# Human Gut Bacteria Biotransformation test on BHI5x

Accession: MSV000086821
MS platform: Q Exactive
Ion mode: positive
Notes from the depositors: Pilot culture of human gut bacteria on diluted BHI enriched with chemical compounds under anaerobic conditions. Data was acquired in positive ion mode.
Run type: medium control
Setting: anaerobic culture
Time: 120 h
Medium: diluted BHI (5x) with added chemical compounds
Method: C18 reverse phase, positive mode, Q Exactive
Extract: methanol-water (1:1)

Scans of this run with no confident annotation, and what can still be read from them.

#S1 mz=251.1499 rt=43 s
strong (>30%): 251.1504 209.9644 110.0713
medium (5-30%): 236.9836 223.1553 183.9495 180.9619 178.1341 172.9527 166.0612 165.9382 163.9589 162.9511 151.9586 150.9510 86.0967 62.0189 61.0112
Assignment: Tentative composition C12H19N4O2+. This scan alone may not settle the call.

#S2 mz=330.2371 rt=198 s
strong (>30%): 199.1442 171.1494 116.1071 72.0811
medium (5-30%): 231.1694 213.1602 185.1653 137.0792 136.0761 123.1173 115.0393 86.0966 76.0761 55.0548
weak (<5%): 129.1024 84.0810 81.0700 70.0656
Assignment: By mass alone: 171.1494 C9H19N2O+, 123.1173 C9H15+, 116.1071 C6H14NO+, 115.0393 C5H7O3+, 86.0966 C5H12N+, 76.0761 C3H10NO+, 72.0811 C4H10N+. Commonly read as 86.0966 (leucine or isoleucine immonium), though other structures fit.

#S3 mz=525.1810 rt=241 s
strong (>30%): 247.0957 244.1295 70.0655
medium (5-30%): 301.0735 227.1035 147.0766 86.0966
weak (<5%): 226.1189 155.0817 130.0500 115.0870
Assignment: By mass alone: 147.0766 C5H11N2O3+, 86.0966 C5H12N+, 70.0655 C4H8N+. Commonly read as 70.0655 (proline immonium), though other structures fit. Tentative formulas, best first: C26H29N4O6S+ (91% of fragment height).

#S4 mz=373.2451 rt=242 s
strong (>30%): 242.1502 [C11H20N3O3+] 86.0966 [C5H12N+]
medium (5-30%): 243.1343 [C11H19N2O4+] 225.1240 [C11H17N2O3+] 208.0966 197.1286 [C10H17N2O2+] 131.1180 [C6H15N2O+] 70.0655 [C4H8N+]
weak (<5%): 373.2461 [precursor] 260.1613 [C11H22N3O4+] 242.1248 143.1180 132.1020 84.0448 72.0812
Assignment: Tentatively Gln-Leu-Ile, CCC(C)C(NC(=O)C(CC(C)C)NC(=O)C(N)CCC(N)=O)C(=O)O or a related isomer (C17H32N4O5, [M+H]+).

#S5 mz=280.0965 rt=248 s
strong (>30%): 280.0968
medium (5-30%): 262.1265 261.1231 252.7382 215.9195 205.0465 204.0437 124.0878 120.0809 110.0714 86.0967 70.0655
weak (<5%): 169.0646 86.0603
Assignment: By mass alone: 120.0809 C8H10N+, 110.0714 C5H8N3+, 86.0967 C5H12N+, 86.0603 C4H8NO+, 70.0655 C4H8N+. Commonly read as 120.0809 (phenylalanine immonium), 110.0714 (histidine immonium), 86.0967 (leucine or isoleucine immonium), though other structures fit.

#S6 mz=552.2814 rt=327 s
strong (>30%): 552.2841 [precursor] 70.0656 [C4H8N+]
medium (5-30%): 439.1956 [C21H28N4NaO5+] 438.5201 342.1424 [C16H21N3NaO4+] 296.1393 [C17H18N3O2+] 245.1290 [C14H17N2O2+] 217.1338 [C13H17N2O+] 201.1226 120.0811 [C8H10N+] 116.0708 [C5H10NO2+] 91.8900 86.0965 [C5H12N+] 85.0515 84.0447 [C4H6NO+] 82.1089 72.0813 [C4H10N+] 71.0531
Assignment: Tentative composition C27H39N5NaO6+.

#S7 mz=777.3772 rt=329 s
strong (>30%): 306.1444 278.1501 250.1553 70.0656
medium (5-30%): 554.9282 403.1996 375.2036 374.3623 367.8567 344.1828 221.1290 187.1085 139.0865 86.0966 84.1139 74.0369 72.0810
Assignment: By mass alone: 139.0865 C7H11N2O+, 86.0966 C5H12N+, 72.0810 C4H10N+, 70.0656 C4H8N+. Commonly read as 70.0656 (proline immonium), though other structures fit.

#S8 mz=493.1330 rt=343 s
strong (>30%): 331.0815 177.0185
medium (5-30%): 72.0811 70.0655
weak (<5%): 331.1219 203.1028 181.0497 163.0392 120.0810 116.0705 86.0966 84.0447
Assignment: By mass alone: 72.0811 C4H10N+, 70.0655 C4H8N+. Commonly read as 70.0655 (proline immonium), though other structures fit.

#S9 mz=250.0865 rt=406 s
strong (>30%): 250.0864 [precursor] 222.0916 [C15H12NO+ loss of CO] 175.0337
medium (5-30%): 208.9436 204.0809 [C15H10N+ loss of CH2O2] 166.0283
weak (<5%): 232.0765 226.9554 222.1141 222.0693 203.9384 185.9283 157.0230
Assignment: Likely formula C16H11NO2 ([M+H]+, ion C16H12NO2+).

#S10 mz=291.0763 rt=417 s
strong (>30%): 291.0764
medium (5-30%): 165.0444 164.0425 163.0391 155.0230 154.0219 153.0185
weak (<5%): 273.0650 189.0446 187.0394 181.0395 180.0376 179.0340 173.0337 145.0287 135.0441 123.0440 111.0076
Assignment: By mass alone: 111.0076 C5H3O3+. Tentative formulas, best first: C9H15N4O5S+ (70% of fragment height).

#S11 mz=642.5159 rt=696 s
strong (>30%): 133.0861 [C6H13O3+] 89.0598 [C4H9O2+]
medium (5-30%): 590.4174 545.5842 415.2561 371.2268 [C16H35O9+] 350.6887 247.7680 221.8990 221.1377 [C10H21O5+] 177.1123 [C8H17O4+] 87.0443 [C4H7O2+]
weak (<5%): 115.1206 71.0464
Assignment: Likely formula C33H68O10 ([M+NH4]+, ion C33H72NO10+).
Possible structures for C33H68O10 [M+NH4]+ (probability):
- CCCCCCCCCCCCCCCOCCOCCOCCOCCOCCOCCOCCOCCOCCO: 46%
- CCCCCCCCCCCCCC(C)OCCOCCOCCOCCOCCOCCOCCOCCOCCO (in silico): 3%
- something else: 51%

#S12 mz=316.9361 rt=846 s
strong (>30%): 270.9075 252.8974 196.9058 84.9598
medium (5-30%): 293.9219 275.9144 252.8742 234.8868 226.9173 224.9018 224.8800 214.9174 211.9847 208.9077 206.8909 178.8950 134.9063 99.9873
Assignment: Likely inorganic or metal-containing ion.
